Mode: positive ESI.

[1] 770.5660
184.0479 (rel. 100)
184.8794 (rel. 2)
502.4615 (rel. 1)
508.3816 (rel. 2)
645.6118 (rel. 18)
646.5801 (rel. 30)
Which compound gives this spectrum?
Tentative composition C43H81NO8P+. Elutes at 17.9 min.

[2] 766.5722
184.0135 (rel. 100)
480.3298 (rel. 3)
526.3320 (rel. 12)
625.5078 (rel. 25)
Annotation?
Tentative composition C44H81NO7P+. This scan alone may not settle the call. Elutes at 19.3 min.

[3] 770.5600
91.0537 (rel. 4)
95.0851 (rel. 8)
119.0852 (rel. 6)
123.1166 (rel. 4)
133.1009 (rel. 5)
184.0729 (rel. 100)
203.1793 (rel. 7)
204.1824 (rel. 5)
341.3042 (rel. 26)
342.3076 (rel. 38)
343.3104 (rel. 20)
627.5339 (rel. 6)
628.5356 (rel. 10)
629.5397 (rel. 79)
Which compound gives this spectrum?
By mass alone: 119.0852 C9H11+, 95.0851 C7H11+. Elutes at 20.8 min.

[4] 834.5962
184.0228 (rel. 100) "C7H6NO5+"
184.8730 (rel. 2)
504.4376 (rel. 1)
522.4516 (rel. 2)
552.4092 (rel. 2)
649.6021 (rel. 2)
650.5763 (rel. 6)
651.5641 (rel. 6)
773.6218 (rel. 3)
774.6091 (rel. 36)
775.5536 (rel. 49)
Which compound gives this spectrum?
A weak lead: PC 40:6, C48H84NO8P, [M+H]+. This scan alone may not settle the call. Elutes at 19.4 min.

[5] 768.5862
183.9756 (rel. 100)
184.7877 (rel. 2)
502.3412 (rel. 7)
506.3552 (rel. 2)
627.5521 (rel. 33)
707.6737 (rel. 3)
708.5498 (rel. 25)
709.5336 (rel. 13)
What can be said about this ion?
Probably PC 36:2, C44H84NO8P, as [M+H-H2O]+. Elutes at 19.9 min.

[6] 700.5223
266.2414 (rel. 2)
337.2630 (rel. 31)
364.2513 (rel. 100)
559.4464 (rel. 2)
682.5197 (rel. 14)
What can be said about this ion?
A weak lead: PE 34:1, C39H76NO8P, [M+H-H2O]+. This scan alone may not settle the call. Elutes at 20.2 min.

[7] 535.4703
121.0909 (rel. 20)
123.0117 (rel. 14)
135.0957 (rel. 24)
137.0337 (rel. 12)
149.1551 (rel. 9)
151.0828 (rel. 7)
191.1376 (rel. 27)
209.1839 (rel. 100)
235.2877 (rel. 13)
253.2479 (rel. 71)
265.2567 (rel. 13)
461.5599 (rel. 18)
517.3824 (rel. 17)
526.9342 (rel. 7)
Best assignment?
Ion formula C34H63O4+; adduct and structure open. This scan alone may not settle the call. Elutes at 17.8 min.

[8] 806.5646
183.9542 (rel. 100)
621.5321 (rel. 1)
622.5834 (rel. 7)
623.4908 (rel. 10) "C40H65NO4+•"
626.6419 (rel. 1)
745.7415 (rel. 3)
746.5489 (rel. 34)
747.5188 (rel. 53) "C43H74NO7P+•"
806.5691 (rel. 2) "C46H81NO8P+ precursor"
What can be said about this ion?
C46H81NO8P+; most likely C46H80NO8P as [M+H]+. No structure assigned. Likely class: Glycerophospholipids. This scan alone may not settle the call. Elutes at 17.5 min.

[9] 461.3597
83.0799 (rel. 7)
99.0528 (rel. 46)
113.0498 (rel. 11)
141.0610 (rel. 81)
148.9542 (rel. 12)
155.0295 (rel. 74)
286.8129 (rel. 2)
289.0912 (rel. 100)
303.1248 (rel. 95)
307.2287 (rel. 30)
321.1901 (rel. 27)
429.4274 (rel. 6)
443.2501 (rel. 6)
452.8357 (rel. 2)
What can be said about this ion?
Ion formula C29H49O4+; adduct and structure open. This scan alone may not settle the call. Some main peaks are unassigned, so the spectrum may be mixed. Elutes at 16.5 min.

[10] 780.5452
95.0850 (rel. 3)
109.1008 (rel. 2)
146.9814 (rel. 100) "C2H5NaO4P+"
184.0729 (rel. 14)
239.2362 (rel. 2)
263.2365 (rel. 2)
441.2365 (rel. 2)
465.2360 (rel. 7) "C23H39NaO6P+"
502.3279 (rel. 2)
575.5020 (rel. 50) "C37H67O4+"
597.4833 (rel. 79)
598.4938 (rel. 2)
721.4757 (rel. 15) "C39H71NaO8P+ (C3H9N lost)"
780.5493 (rel. 4) "C42H80NNaO8P+ precursor"
What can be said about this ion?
C42H80NNaO8P+; most likely C42H80NO8P as [M+Na]+. No structure assigned. Elutes at 18.8 min.

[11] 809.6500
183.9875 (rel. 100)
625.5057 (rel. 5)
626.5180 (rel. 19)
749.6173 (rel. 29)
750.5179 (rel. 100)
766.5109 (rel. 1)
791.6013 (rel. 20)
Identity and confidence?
Tentative composition C47H90N2O6P+. This scan alone may not settle the call. Elutes at 20.9 min.

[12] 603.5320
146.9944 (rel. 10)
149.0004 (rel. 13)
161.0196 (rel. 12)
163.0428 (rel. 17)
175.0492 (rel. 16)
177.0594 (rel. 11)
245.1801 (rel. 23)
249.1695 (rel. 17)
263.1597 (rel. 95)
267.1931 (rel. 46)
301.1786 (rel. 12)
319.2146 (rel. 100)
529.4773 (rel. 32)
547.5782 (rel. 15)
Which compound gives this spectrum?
Tentative composition C39H71O4+. This scan alone may not settle the call. Elutes at 21.0 min.

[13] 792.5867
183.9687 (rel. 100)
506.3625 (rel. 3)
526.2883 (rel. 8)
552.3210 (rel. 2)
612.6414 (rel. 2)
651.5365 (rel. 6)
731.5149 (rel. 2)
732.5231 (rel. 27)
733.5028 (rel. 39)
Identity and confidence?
Tentative composition C46H83NO7P+. This scan alone may not settle the call. Some main peaks are unassigned, so the spectrum may be mixed. Elutes at 19.6 min.

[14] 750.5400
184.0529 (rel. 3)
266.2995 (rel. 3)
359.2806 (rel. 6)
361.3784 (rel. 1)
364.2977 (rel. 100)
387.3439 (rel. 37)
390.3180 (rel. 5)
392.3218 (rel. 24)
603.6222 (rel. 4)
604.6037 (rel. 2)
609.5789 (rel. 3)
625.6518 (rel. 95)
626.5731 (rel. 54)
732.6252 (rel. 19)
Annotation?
Tentative composition C43H77NO7P+. This scan alone may not settle the call. Elutes at 20.7 min.

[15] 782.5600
184.0124 (rel. 70) "C5H8NNaO3P+"
496.4774 (rel. 1)
526.4832 (rel. 1)
577.5773 (rel. 1)
597.5593 (rel. 2)
598.6496 (rel. 5)
599.5546 (rel. 18)
722.5051 (rel. 16)
723.5552 (rel. 100) "C42H78NO6P+•"
724.1632 (rel. 2)
What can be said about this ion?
A weak lead: PC 34:1, C42H82NO8P, [M+Na]+. This scan alone may not settle the call. Elutes at 18.7 min.

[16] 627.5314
91.0537 (rel. 19) "C7H7+"
93.0694 (rel. 12) "C7H9+"
95.0850 (rel. 30) "C7H11+"
97.1007 (rel. 10) "C7H13+"
105.0695 (rel. 16) "C8H9+"
109.1008 (rel. 17) "C8H13+"
119.0852 (rel. 25) "C9H11+"
121.1008 (rel. 9) "C9H13+"
123.1166 (rel. 11) "C9H15+"
133.1009 (rel. 19) "C10H13+"
203.1790 (rel. 21) "C15H23+"
341.3040 (rel. 100) "C21H41O3+"
395.3143 (rel. 11) "C24H43O4+"
627.5327 (rel. 44) "C41H71O4+ precursor"
What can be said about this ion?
Tentative composition C41H71O4+. Elutes at 16.8 min.

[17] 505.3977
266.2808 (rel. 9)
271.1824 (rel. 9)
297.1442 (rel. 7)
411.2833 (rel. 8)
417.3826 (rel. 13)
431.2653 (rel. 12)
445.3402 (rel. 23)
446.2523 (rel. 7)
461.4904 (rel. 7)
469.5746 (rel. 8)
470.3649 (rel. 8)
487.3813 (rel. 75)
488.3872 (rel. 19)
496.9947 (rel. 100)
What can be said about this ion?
Tentative composition C30H53N2O4+. This scan alone may not settle the call. Elutes at 17.5 min.

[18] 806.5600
146.9815 (rel. 43) "C2H5NaO4P+"
184.0730 (rel. 6)
491.2524 (rel. 3)
550.3266 (rel. 1)
601.5179 (rel. 24) "C39H69O4+"
623.4998 (rel. 100)
747.4915 (rel. 58) "C41H73NaO8P+ (C3H9N lost)"
806.5649 (rel. 34) "C44H82NNaO8P+ precursor"
Annotation?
Probably PC 36:3, C44H82NO8P, as [M+Na]+. Elutes at 19.3 min.

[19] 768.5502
184.0276 (rel. 100) "C8H9O3P+•"
184.8638 (rel. 2)
482.4205 (rel. 1)
495.5727 (rel. 1)
584.5722 (rel. 4)
585.5239 (rel. 8) "C39H69O3+"
599.5400 (rel. 3)
626.9072 (rel. 3)
627.5826 (rel. 21)
707.5752 (rel. 2)
708.5571 (rel. 24)
709.5377 (rel. 48) "C41H76NO6P+•"
750.5778 (rel. 2)
751.6637 (rel. 2)
What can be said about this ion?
Tentative composition C43H79NO8P+. Elutes at 17.5 min.

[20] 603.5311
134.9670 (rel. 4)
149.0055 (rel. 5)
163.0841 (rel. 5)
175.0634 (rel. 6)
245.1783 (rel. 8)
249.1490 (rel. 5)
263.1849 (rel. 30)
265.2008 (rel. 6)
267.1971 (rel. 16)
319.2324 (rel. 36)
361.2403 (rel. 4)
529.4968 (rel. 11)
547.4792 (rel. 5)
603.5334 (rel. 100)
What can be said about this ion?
Tentative composition C39H71O4+. This scan alone may not settle the call. Elutes at 16.7 min.

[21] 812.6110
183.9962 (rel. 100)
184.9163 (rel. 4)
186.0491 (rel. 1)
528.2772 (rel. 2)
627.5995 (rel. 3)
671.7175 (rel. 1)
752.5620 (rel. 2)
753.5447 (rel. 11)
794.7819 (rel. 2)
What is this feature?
Ion formula C46H87NO8P+; adduct and structure open. This scan alone may not settle the call. Elutes at 20.9 min.

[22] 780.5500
183.9991 (rel. 100) "C3H7NO6P+"
496.3605 (rel. 2)
596.5276 (rel. 2)
597.5659 (rel. 4)
719.5171 (rel. 1)
720.5388 (rel. 12)
721.4927 (rel. 27)
Identity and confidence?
Probably PC 36:5, C44H78NO8P, as [M+H]+. Elutes at 17.3 min.

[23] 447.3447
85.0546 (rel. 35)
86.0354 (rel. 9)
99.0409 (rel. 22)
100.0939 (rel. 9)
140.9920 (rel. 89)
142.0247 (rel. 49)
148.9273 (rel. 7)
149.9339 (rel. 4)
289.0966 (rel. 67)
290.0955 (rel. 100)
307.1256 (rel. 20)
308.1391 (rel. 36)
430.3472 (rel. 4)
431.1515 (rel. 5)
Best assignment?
Tentative composition C28H47O4+. This scan alone may not settle the call. Some main peaks are unassigned, so the spectrum may be mixed. Elutes at 17.7 min.

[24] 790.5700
146.9816 (rel. 14) "C2H5NaO4P+"
184.0731 (rel. 1)
585.5230 (rel. 15) "C39H69O3+"
586.5264 (rel. 2)
607.5048 (rel. 35)
608.5087 (rel. 6)
731.4974 (rel. 100) "C41H73NaO7P+ (C3H9N lost)"
732.5002 (rel. 16)
790.5702 (rel. 19) "C44H82NNaO7P+ precursor"
Annotation?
C44H82NNaO7P+; most likely C44H82NO7P as [M+Na]+. No structure assigned. Likely class: Glycerophospholipids. Elutes at 19.7 min.

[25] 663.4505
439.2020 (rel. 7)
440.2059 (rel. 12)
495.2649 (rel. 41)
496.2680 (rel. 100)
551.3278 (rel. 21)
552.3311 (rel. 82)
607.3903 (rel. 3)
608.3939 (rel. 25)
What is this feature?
[M+H]+ of C42H63O4P, probably Tris(2,4-di-tert-butylphenyl)phosphate, CC(C)(C)c1ccc(OP(=O)(Oc2ccc(C(C)(C)C)cc2C(C)(C)C)Oc2ccc(C(C)(C)C)cc2C(C)(C)C)c(C(C)(C)C)c1. Elutes at 20.9 min.

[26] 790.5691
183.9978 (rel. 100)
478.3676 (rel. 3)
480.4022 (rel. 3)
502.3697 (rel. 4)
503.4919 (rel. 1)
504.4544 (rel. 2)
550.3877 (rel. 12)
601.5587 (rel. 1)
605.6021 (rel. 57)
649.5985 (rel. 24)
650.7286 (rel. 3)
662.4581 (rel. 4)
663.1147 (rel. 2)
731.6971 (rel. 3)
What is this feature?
Tentative composition C46H81NO7P+. This scan alone may not settle the call. Some main peaks are unassigned, so the spectrum may be mixed. Elutes at 18.9 min.

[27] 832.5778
146.9815 (rel. 39) "C2H5NaO4P+"
203.1792 (rel. 1)
341.3041 (rel. 7) "C21H41O3+"
469.2677 (rel. 2)
489.2365 (rel. 4) "C25H39NaO6P+"
627.5332 (rel. 15) "C41H71O4+"
649.5154 (rel. 100)
773.5073 (rel. 17) "C43H75NaO8P+ (C3H9N lost)"
832.5812 (rel. 5) "C46H84NNaO8P+ precursor"
Identity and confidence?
A weak lead: PC 38:4, C46H84NO8P, [M+Na]+. Elutes at 20.5 min.

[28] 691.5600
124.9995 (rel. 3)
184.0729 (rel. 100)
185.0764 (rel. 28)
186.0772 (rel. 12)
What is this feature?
Likely inorganic or metal-containing ion. This scan alone may not settle the call. Elutes at 16.8 min.

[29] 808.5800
146.9815 (rel. 59) "C2H5NaO4P+"
184.0730 (rel. 27)
465.2365 (rel. 3)
469.2674 (rel. 1)
506.3586 (rel. 1)
524.3097 (rel. 2)
603.5333 (rel. 31) "C39H71O4+"
604.5379 (rel. 2)
625.5150 (rel. 100)
626.5193 (rel. 7)
749.5070 (rel. 68) "C41H75NaO8P+ (C3H9N lost)"
750.5140 (rel. 5)
808.5809 (rel. 42) "C44H84NNaO8P+ precursor"
What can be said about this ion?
Ion formula C44H84NNaO8P+; adduct and structure open. Likely class: Glycerophospholipids. Elutes at 20.7 min.

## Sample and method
Source: Homo sapiens
Instrument: LTQ Velos ETD
Sample: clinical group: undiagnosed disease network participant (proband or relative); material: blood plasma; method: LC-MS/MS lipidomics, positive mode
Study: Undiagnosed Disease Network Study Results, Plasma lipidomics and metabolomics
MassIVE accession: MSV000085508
